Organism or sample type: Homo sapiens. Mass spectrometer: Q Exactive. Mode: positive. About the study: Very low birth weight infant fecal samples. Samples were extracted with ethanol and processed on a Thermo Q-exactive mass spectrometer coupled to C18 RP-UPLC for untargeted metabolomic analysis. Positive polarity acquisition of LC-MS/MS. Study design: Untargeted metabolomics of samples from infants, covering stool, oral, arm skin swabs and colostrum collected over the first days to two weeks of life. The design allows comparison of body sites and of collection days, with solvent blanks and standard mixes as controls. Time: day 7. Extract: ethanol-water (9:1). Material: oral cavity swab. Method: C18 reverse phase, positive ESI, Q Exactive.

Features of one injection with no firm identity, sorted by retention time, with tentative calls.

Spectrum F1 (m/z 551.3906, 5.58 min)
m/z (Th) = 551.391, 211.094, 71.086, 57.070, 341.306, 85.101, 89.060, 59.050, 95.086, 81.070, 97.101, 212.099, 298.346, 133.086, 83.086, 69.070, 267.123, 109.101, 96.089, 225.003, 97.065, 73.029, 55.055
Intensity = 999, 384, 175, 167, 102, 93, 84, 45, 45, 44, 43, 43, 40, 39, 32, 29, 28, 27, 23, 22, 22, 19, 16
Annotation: Tentative composition C30H56NaO7+.
Peak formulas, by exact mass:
- 55.055 = C4H7+
- 57.070 = C4H9+
- 59.050 = C3H7O+
- 69.070 = C5H9+
- 71.086 = C5H11+
- 73.029 = C3H5O2+
- 81.070 = C6H9+
- 83.086 = C6H11+
- 85.101 = C6H13+
- 95.086 = C7H11+
- 97.065 = C6H9O+
- 97.101 = C7H13+
- 109.101 = C8H13+
- 211.094 = C9H16NaO4+
- 267.123 = C14H19O5+
- 341.306 = C21H41O3+
- 551.391 = C30H56NaO7+ (precursor)

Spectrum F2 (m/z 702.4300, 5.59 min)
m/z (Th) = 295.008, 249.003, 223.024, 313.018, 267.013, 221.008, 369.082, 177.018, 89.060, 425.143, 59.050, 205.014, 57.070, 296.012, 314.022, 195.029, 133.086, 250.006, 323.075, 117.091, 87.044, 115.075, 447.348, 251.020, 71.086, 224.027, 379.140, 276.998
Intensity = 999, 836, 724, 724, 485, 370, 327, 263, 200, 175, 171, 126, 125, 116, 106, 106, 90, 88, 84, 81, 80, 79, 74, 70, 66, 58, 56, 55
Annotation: Low-mass fragments fit 89.060 C4H9O2+, 87.044 C4H7O2+, 71.086 C5H11+, 59.050 C3H7O+, 57.070 C4H9+. Tentative formulas, best first: C36H65NO10P+, score 0.08. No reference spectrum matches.

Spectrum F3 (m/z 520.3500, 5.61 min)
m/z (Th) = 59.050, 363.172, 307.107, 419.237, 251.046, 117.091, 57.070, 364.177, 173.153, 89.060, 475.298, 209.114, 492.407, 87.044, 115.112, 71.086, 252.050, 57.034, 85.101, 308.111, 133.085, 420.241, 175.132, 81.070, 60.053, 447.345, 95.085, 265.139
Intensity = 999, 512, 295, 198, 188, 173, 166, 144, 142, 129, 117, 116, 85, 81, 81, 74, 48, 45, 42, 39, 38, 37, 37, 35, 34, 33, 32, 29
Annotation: Low-mass fragments fit 89.060 C4H9O2+, 87.044 C4H7O2+, 71.086 C5H11+, 59.050 C3H7O+, 57.070 C4H9+. Formula: undetermined. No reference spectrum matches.

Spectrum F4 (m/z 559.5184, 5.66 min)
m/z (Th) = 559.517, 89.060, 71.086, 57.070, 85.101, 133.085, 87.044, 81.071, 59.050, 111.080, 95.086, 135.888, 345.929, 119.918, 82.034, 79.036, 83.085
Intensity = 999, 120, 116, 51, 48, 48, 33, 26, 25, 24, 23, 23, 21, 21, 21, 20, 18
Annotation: Tentative composition C34H68N2NaO2+. This ion alone may not settle the call.
Peak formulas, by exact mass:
- 57.070 = C4H9+
- 59.050 = C3H7O+
- 71.086 = C5H11+
- 81.071 = C6H9+
- 83.085 = C6H11+
- 85.101 = C6H13+
- 87.044 = C4H7O2+
- 95.086 = C7H11+
- 111.080 = C7H11O+
- 559.517 = C34H68N2NaO2+ (precursor)

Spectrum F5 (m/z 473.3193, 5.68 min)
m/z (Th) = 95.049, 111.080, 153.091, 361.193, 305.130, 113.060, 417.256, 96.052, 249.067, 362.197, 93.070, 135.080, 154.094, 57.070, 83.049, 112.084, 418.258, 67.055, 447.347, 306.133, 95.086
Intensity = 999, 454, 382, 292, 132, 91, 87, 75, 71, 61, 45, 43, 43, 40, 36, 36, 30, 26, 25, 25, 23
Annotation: Ion formula C29H46O3P+; adduct and structure open. A better scan would help confirm this.

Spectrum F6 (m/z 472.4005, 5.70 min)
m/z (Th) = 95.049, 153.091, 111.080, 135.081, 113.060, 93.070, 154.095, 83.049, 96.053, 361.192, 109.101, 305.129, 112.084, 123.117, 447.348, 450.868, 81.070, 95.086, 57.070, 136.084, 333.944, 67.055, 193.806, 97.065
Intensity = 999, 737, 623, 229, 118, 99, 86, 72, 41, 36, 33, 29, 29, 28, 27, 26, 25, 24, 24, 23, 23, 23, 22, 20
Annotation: C27H54NO5+; most likely C27H50O5 as [M+NH4]+. No structure assigned. A better scan would help confirm this.
Peak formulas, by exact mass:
- 83.049 = C5H7O+
- 93.070 = C7H9+
- 95.049 = C6H7O+
- 111.080 = C7H11O+
- 113.060 = C6H9O2+
- 135.081 = C9H11O+
- 153.091 = C9H13O2+

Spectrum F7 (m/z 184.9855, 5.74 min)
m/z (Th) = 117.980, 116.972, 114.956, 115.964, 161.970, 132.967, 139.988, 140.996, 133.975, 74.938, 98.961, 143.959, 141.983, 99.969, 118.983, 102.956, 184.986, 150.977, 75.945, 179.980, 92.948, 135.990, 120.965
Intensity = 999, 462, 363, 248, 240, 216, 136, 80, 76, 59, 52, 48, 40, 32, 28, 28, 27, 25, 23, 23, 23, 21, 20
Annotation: Reads as inorganic or metal-containing ion.

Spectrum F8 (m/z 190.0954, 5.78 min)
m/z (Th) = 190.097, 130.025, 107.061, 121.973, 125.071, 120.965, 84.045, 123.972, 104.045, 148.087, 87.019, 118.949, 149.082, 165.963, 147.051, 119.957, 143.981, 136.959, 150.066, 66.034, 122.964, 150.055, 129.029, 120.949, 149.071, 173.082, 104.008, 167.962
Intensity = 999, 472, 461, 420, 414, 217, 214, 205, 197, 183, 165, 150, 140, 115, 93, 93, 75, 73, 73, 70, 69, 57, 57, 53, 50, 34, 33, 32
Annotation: Low-mass fragments fit 84.045 C4H6NO+, 66.034 C4H4N+. Formula: undetermined. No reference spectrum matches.

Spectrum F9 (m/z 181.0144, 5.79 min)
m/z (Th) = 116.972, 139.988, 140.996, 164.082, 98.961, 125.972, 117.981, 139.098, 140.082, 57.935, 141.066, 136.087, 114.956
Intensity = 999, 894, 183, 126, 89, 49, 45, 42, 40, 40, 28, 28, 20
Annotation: Likely nickel adduct ion: NiC6H9N3+.

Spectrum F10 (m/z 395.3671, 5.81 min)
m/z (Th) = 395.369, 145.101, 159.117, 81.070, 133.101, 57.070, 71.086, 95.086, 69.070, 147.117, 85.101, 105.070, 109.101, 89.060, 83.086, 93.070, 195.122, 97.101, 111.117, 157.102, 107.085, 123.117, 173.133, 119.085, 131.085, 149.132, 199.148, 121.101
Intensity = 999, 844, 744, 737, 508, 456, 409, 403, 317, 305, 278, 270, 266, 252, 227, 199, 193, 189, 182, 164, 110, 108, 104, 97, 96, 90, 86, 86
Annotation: C29H47+; most likely C29H50O2 as [M+H-2H2O]+. No structure assigned. Likely class: Steroids and steroid derivatives.
Peak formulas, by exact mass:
- 57.070 = C4H9+
- 69.070 = C5H9+
- 71.086 = C5H11+
- 81.070 = C6H9+
- 83.086 = C6H11+
- 85.101 = C6H13+
- 93.070 = C7H9+
- 95.086 = C7H11+
- 97.101 = C7H13+
- 105.070 = C8H9+
- 107.085 = C8H11+
- 109.101 = C8H13+
- 111.117 = C8H15+
- 119.085 = C9H11+
- 121.101 = C9H13+
- 123.117 = C9H15+
- 131.085 = C10H11+
- 133.101 = C10H13+
- 145.101 = C11H13+
- 147.117 = C11H15+
- 149.132 = C11H17+
- 157.102 = C12H13+
- 159.117 = C12H15+
- 173.133 = C13H17+
- 199.148 = C15H19+
- 395.369 = C29H47+ (precursor)

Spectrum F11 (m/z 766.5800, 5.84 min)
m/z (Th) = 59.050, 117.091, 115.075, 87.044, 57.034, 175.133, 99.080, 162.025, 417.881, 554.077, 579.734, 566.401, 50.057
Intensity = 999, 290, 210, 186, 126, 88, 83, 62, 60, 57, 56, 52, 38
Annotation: Low-mass fragments fit 87.044 C4H7O2+, 59.050 C3H7O+, 57.034 C3H5O+. Formula: undetermined. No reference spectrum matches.

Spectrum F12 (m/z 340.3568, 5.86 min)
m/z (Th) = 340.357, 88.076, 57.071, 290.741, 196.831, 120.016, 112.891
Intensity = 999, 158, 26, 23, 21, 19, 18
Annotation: Tentative composition C22H46NO+.
Ranked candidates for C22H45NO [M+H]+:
- Docosanamide, CCCCCCCCCCCCCCCCCCCCCC(N)=O (0.15)
- 4-octadecylmorpholine, CCCCCCCCCCCCCCCCCCN1CCOCC1 (0.09)
- 4-(16-methylheptadecyl)morpholine, CC(C)CCCCCCCCCCCCCCCN1CCOCC1 (0.04)
- 2-methyl-N-octadecylpropanamide, CCCCCCCCCCCCCCCCCCNC(=O)C(C)C (0.04)
- other (0.68)
Peak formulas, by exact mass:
- 57.071 = C4H9+
- 88.076 = C4H10NO+
- 340.357 = C22H46NO+ (precursor)

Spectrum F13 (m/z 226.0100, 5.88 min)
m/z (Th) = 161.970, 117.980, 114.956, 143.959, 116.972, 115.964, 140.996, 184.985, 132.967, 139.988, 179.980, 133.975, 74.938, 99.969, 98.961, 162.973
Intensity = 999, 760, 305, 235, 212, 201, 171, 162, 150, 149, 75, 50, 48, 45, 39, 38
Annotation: Reads as inorganic or metal-containing ion.

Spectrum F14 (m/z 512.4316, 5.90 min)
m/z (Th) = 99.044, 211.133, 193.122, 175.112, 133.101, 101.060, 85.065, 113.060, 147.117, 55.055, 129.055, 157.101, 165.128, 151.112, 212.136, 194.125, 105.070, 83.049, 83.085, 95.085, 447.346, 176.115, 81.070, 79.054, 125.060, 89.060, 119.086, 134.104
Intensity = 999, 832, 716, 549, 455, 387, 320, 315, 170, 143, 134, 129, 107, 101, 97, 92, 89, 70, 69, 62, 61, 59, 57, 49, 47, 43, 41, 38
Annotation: C30H58NO5+; most likely C30H54O5 as [M+NH4]+. No structure assigned.
Peak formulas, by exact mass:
- 55.055 = C4H7+
- 79.054 = C6H7+
- 81.070 = C6H9+
- 83.049 = C5H7O+
- 83.085 = C6H11+
- 85.065 = C5H9O+
- 95.085 = C7H11+
- 99.044 = C5H7O2+
- 101.060 = C5H9O2+
- 105.070 = C8H9+
- 113.060 = C6H9O2+
- 119.086 = C9H11+
- 125.060 = C7H9O2+
- 129.055 = C6H9O3+
- 133.101 = C10H13+
- 147.117 = C11H15+
- 151.112 = C10H15O+
- 157.101 = C12H13+
- 165.128 = C11H17O+
- 175.112 = C12H15O+
- 193.122 = C12H17O2+
- 211.133 = C12H19O3+

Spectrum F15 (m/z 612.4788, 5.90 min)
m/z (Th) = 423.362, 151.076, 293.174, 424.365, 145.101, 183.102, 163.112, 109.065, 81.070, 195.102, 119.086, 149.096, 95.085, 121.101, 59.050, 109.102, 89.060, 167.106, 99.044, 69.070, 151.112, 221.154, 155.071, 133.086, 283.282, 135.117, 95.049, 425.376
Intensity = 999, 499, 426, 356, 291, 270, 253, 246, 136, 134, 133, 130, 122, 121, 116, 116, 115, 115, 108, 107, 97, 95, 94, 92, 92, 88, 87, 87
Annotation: Tentative composition C35H66NO7+. A better scan would help confirm this.
Peak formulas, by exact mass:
- 59.050 = C3H7O+
- 69.070 = C5H9+
- 81.070 = C6H9+
- 95.049 = C6H7O+
- 95.085 = C7H11+
- 99.044 = C5H7O2+
- 109.065 = C7H9O+
- 109.102 = C8H13+
- 119.086 = C9H11+
- 121.101 = C9H13+
- 135.117 = C10H15+
- 145.101 = C11H13+
- 149.096 = C10H13O+
- 151.076 = C9H11O2+
- 151.112 = C10H15O+
- 155.071 = C8H11O3+
- 163.112 = C11H15O+
- 167.106 = C10H15O2+
- 183.102 = C10H15O3+
- 195.102 = C11H15O3+
- 221.154 = C14H21O2+
- 293.174 = C17H25O4+

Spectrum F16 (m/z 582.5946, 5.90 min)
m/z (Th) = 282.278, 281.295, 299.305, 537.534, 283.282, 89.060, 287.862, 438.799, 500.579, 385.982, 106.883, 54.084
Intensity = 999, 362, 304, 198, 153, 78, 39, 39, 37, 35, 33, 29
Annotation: C36H76N3O2+; most likely C36H72N2O2 as [M+NH4]+. No structure assigned.
Ranked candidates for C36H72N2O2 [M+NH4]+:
- N-[2-(hexadecanoylamino)ethyl]octadecanamide, CCCCCCCCCCCCCCCCCC(=O)NCCNC(=O)CCCCCCCCCCCCCCC (0.62)
- other (0.38)
Peak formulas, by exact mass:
- 281.295 = C18H37N2+
- 282.278 = C18H36NO+
- 299.305 = C18H39N2O+
- 537.534 = C34H69N2O2+

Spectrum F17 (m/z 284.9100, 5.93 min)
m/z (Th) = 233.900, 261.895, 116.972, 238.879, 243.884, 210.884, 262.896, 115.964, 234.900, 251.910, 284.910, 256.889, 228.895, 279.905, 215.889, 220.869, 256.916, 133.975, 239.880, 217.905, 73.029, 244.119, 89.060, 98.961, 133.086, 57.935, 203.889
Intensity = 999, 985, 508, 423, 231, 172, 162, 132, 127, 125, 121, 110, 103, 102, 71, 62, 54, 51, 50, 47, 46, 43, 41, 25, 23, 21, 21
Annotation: Reads as inorganic or metal-containing ion.

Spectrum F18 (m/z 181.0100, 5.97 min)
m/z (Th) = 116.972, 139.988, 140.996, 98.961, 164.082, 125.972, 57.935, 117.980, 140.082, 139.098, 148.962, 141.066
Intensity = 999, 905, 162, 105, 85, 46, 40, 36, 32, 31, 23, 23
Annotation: Reads as inorganic or metal-containing ion. A better scan would help confirm this.

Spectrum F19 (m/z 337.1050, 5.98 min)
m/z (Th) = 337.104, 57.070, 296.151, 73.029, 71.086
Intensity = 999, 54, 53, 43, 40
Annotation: Tentative composition C18H18NaO5+.
Peak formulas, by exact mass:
- 57.070 = C4H9+
- 71.086 = C5H11+
- 73.029 = C3H5O2+
- 337.104 = C18H18NaO5+ (precursor)
